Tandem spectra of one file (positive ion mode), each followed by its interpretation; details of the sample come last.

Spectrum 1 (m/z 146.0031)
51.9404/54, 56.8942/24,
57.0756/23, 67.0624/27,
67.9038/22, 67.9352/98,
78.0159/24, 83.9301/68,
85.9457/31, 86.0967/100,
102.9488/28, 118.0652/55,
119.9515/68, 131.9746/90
Reads as inorganic or metal-containing ion. Estimated probability 0.80. tR 25.4 min.

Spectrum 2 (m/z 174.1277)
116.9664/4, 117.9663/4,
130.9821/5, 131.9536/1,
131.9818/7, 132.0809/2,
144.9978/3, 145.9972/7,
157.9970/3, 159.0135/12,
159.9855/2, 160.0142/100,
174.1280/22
Tentative composition C12H16N+. The call may need more than this one scan. Much of the strong signal is not assigned to this ion. tR 25.4 min.

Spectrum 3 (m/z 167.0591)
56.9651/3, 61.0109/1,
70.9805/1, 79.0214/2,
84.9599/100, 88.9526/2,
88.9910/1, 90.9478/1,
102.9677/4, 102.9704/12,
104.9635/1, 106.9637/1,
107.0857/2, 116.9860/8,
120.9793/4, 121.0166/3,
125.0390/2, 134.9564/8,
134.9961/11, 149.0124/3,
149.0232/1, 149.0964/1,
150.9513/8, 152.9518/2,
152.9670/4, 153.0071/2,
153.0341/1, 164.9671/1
Reads as calcium adduct ion (CaC4H15O4+). Estimated probability 0.80. tR 25.5 min.

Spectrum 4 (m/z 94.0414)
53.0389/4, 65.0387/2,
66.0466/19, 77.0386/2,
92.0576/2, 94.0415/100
Losses from the precursor: CO to 66.0466. Fragments with one fitting formula: 77.0386 C6H5+, 65.0387 C5H5+, 53.0389 C4H5+. tR 25.9 min.

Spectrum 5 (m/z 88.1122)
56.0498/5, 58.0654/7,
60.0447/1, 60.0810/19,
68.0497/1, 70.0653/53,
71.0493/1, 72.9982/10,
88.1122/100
Likely formula C5H13N ([M+H]+, ion C5H14N+). tR 26.0 min.

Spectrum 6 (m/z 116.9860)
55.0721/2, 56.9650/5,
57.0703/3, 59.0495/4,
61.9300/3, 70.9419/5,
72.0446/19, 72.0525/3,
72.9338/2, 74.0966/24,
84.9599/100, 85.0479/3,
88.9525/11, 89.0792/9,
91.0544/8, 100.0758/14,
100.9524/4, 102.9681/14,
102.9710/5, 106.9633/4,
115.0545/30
Reads as inorganic or metal-containing ion. Estimated probability 0.80. tR 26.3 min.

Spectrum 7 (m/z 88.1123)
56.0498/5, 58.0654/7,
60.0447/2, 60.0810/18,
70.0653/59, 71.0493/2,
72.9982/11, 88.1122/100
Likely formula C5H13N ([M+H]+, ion C5H14N+). tR 26.5 min.

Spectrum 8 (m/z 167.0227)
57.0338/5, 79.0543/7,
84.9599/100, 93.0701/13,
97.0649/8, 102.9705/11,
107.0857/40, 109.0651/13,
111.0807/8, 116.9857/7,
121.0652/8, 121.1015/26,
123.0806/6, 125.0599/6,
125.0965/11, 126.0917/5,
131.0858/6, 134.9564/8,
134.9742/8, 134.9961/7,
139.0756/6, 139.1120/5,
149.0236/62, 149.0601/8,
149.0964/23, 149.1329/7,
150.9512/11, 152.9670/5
Fragments with one fitting formula: 57.0338 C3H5O+. tR 26.5 min.

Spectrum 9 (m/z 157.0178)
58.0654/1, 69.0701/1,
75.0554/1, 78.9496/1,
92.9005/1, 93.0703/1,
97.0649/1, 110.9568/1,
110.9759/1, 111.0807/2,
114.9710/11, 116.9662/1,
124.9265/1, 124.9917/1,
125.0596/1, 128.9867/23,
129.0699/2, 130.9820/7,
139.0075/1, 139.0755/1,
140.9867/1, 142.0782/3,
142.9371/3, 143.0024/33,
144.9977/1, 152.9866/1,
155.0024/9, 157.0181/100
Losses from the precursor: C2H4 to 128.9867, C3H6 to 114.9710. tR 26.8 min.

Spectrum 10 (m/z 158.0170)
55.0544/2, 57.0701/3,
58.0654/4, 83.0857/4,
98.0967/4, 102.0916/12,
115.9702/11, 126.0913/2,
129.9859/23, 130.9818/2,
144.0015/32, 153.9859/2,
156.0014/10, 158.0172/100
Reads as metal adduct ion. Estimated probability 0.65. tR 27.0 min.

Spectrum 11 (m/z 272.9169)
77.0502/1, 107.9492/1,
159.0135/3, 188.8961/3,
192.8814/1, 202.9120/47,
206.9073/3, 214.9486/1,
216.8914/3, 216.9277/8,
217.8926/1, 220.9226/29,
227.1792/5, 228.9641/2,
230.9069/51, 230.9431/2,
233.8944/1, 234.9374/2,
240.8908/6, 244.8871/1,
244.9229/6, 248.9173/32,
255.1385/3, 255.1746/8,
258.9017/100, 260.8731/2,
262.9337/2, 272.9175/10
Reads as inorganic or metal-containing ion. Estimated probability 0.80. tR 27.0 min.

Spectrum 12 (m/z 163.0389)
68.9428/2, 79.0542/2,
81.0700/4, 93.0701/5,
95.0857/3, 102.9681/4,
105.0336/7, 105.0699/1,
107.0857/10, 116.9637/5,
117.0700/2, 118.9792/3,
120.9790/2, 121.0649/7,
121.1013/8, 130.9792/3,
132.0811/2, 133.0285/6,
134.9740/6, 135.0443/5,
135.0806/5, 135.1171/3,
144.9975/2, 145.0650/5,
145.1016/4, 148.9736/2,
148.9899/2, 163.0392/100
The ion is C9H7O3+. tR 28.2 min.

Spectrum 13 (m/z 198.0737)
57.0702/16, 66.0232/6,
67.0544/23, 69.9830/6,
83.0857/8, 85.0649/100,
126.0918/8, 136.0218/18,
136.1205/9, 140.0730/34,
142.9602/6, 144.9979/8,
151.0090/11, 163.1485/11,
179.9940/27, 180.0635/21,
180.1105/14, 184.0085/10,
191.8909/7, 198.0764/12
Tentative composition C7H13NNaO4+. Estimated probability 0.59. tR 28.3 min.
Peak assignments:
  198.0764 = C7H13NNaO4+ precursor
  180.0635 = C7H11NNaO3+ (H2O lost)
  85.0649 = C5H9O+
  83.0857 = C6H11+
  67.0544 = C5H7+
  57.0702 = C4H9+

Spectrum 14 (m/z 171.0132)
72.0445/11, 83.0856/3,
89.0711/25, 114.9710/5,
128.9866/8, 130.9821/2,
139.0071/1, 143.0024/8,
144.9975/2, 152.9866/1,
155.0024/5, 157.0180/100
No confident match or formula. tR 28.9 min.

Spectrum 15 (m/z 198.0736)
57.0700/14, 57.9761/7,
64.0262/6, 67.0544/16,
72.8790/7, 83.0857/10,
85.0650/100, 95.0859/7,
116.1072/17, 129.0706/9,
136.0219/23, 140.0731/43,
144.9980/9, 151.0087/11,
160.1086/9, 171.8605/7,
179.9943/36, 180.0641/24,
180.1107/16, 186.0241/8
Tentative composition C7H13NNaO4+. Estimated probability 0.59. tR 29.1 min.
Peak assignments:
  180.0641 = C7H11NNaO3+ (H2O lost)
  95.0859 = C7H11+
  85.0650 = C5H9O+
  83.0857 = C6H11+
  67.0544 = C5H7+
  57.0700 = C4H9+

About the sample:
MS platform: Q Exactive HF
This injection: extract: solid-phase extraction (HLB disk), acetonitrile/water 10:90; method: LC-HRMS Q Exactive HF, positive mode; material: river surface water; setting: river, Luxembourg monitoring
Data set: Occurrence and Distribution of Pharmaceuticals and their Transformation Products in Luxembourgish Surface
